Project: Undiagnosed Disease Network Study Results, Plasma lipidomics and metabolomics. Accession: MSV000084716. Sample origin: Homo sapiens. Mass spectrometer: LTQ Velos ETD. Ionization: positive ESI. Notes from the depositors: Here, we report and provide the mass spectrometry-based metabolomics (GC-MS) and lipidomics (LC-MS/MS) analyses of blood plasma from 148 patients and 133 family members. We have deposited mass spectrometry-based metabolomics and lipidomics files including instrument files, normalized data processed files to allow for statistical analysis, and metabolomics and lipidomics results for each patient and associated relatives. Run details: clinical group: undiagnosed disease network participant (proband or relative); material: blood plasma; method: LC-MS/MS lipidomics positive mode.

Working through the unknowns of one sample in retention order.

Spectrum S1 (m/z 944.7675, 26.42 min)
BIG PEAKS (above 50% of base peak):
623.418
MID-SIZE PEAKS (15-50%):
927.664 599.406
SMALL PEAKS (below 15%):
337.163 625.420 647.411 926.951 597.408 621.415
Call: Best ion formula, uncertain: C61H102NO6+. Likely class: Glycerolipids.
Peaks: 337.163 = C18H25O6+; 621.415 = C39H57O6+; 623.418 = C38H57NO6+•

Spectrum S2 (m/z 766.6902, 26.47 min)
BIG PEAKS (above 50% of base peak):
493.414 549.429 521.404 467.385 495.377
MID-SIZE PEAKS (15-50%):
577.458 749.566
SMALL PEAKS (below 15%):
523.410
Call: Best ion formula, uncertain: C47H92NO6+. Some main peaks are unassigned, so the spectrum may be mixed.

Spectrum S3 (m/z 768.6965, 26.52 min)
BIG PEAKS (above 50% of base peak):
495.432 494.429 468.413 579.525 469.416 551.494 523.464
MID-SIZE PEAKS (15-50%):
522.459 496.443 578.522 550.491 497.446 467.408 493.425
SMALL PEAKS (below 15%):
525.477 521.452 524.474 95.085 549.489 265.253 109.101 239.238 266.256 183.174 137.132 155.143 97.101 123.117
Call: Best ion formula, uncertain: C47H92NO6+. The selected precursor is its M+2 isotope peak.

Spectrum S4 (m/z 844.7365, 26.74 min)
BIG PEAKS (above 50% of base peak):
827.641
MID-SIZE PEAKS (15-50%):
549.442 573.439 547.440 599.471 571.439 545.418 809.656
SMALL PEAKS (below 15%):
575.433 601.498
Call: Best ion formula, uncertain: C53H98NO6+. Some main peaks are unassigned, so the spectrum may be mixed.

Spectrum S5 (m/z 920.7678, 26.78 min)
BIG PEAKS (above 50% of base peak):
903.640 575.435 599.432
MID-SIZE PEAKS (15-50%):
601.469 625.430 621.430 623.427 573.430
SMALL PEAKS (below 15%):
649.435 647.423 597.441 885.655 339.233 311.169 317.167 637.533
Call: Best ion formula, uncertain: C59H102NO6+.

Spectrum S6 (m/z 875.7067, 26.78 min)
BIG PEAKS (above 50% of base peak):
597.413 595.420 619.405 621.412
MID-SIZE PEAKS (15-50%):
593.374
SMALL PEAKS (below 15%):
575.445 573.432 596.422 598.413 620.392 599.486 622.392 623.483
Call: The ion is C55H96NaO6+. This scan alone may not settle the call.

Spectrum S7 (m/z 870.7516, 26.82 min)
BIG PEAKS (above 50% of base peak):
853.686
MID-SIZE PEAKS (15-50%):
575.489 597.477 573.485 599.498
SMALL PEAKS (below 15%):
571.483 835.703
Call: Best ion formula, uncertain: C55H100NO6+.

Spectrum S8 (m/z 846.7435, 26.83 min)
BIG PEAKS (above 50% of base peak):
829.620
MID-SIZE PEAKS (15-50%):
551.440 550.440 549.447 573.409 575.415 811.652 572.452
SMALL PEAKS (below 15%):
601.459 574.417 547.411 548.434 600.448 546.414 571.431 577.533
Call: Best ion formula, uncertain: C53H98NO6+. The selected precursor is its M+2 isotope peak.
